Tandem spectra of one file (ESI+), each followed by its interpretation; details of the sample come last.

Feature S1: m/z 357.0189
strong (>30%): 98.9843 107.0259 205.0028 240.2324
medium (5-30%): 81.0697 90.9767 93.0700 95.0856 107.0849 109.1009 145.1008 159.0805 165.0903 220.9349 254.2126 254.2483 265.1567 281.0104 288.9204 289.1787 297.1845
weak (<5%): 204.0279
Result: Small ions: 145.1008 C11H13+, 109.1009 C8H13+, 95.0856 C7H11+, 93.0700 C7H9+, 81.0697 C6H9+. Formula: undetermined. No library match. Retention time: 9.1 min.

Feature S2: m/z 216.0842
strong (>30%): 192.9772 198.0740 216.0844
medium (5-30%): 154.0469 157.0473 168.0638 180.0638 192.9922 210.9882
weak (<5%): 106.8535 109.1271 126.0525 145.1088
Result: Likely formula C7H15NO5 ([M+Na]+, ion C7H15NNaO5+). Estimated probability 0.89. Retention time: 0.6 min.
Peaks: 126.0525 = C4H9NNaO2+ (C3H6O3 lost) | 154.0469 = C5H9NNaO3+ (C2H6O2 lost) | 157.0473 = C5H10NaO4+ (C2H5NO lost) | 168.0638 = C6H11NNaO3+ (CH4O2 lost) | 198.0740 = C7H13NNaO4+ (H2O lost) | 216.0844 = C7H15NNaO5+ precursor

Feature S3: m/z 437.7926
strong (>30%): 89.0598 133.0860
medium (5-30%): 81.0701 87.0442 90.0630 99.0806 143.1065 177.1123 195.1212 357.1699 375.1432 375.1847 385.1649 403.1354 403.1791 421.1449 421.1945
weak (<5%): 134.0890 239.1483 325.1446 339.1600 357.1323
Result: Small ions: 143.1065 C8H15O2+, 133.0860 C6H13O3+, 99.0806 C6H11O+, 89.0598 C4H9O2+, 87.0442 C4H7O2+, 81.0701 C6H9+. Formula: undetermined. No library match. Retention time: 6.1 min.

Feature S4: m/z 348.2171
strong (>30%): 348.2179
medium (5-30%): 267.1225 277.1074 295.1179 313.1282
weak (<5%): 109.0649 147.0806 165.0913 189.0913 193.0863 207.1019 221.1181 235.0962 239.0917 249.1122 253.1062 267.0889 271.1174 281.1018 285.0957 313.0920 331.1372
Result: Tentative composition C20H30NO4+. This spectrum alone may not be enough to confirm it. Retention time: 4.0 min.

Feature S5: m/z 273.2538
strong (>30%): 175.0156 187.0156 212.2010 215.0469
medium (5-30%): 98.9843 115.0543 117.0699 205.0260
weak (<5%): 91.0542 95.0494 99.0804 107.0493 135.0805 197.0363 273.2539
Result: Formula: undetermined. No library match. Retention time: 7.2 min.

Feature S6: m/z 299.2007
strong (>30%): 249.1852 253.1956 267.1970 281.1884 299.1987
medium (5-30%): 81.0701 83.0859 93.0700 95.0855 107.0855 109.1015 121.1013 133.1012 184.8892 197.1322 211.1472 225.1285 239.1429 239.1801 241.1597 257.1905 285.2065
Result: Mass differences fit C2H2O to 257.1905, CH2O2 to 253.1956, C2H4O2 to 239.1801. Small ions: 133.1012 C10H13+, 121.1013 C9H13+, 109.1015 C8H13+, 107.0855 C8H11+, 95.0855 C7H11+, 93.0700 C7H9+, 83.0859 C6H11+, 81.0701 C6H9+. Formula: undetermined. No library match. Retention time: 10.6 min.

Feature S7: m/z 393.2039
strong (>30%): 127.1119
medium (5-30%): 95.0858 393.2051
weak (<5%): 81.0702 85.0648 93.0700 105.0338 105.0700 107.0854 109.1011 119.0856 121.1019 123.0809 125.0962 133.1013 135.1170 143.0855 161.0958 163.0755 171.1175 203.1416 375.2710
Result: Likely formula C23H30O4 ([M+Na]+, ion C23H30NaO4+). This ion alone may not settle the call. Estimated probability 0.75. Retention time: 10.5 min.
Peaks: 95.0858 = C7H11+ | 107.0854 = C8H11+ | 109.1011 = C8H13+ | 127.1119 = C8H15O+ | 133.1013 = C10H13+ | 393.2051 = C23H30NaO4+ precursor

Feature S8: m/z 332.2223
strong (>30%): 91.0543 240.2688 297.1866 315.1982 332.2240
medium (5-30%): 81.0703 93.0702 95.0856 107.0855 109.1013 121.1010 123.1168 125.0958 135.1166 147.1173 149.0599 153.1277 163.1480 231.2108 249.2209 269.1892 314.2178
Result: Composition C20H30NO3+; not identified further. Estimated probability 1.00. Retention time: 10.3 min.
Peaks: 81.0703 = C6H9+ | 91.0543 = C7H7+ | 93.0702 = C7H9+ | 95.0856 = C7H11+ | 107.0855 = C8H11+ | 109.1013 = C8H13+ | 121.1010 = C9H13+ | 123.1168 = C9H15+ | 125.0958 = C8H13O+ | 135.1166 = C10H15+ | 147.1173 = C11H15+ | 149.0599 = C9H9O2+ | 153.1277 = C10H17O+ | 163.1480 = C12H19+ | 231.2108 = C17H27+ | 249.2209 = C17H29O+ (C3HNO2 lost) | 269.1892 = C19H25O+ (CH5NO2 lost) | 332.2240 = C20H30NO3+ precursor

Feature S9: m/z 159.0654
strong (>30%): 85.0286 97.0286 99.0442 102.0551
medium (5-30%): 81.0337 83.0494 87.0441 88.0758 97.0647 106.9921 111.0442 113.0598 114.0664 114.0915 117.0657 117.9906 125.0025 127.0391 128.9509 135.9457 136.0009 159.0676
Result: Likely formula C7H10O4 ([M+H]+, ion C7H11O4+). Estimated probability 0.85. Retention time: 0.7 min.
Peaks: 81.0337 = C5H5O+ (C2H6O3 lost) | 83.0494 = C5H7O+ (C2H4O3 lost) | 85.0286 = C4H5O2+ (C3H6O2 lost) | 87.0441 = C4H7O2+ (C3H4O2 lost) | 97.0286 = C5H5O2+ (C2H6O2 lost) | 97.0647 = C6H9O+ (CH2O3 lost) | 99.0442 = C5H7O2+ (C2H4O2 lost) | 111.0442 = C6H7O2+ (CH4O2 lost) | 113.0598 = C6H9O2+ (CH2O2 lost) | 127.0391 = C6H7O3+ (CH4O lost)

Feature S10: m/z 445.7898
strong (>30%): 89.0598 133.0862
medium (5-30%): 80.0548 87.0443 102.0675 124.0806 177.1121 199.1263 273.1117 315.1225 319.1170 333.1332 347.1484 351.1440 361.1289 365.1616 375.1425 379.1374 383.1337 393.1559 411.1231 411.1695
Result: Small ions: 133.0862 C6H13O3+, 89.0598 C4H9O2+, 87.0443 C4H7O2+. Formula: undetermined. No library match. Retention time: 5.3 min.

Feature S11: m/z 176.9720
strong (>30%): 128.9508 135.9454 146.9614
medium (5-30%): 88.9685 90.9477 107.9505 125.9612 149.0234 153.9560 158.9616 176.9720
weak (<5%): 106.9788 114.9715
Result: Reads as inorganic or metal-containing ion. Estimated probability 0.80. Retention time: 13.5 min.

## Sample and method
Source given for the study: environmental samples
Mass spectrometer: Q Exactive
Sample: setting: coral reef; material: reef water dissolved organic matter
Title: Moorea2021 Diel PearlJam Recharge
MassIVE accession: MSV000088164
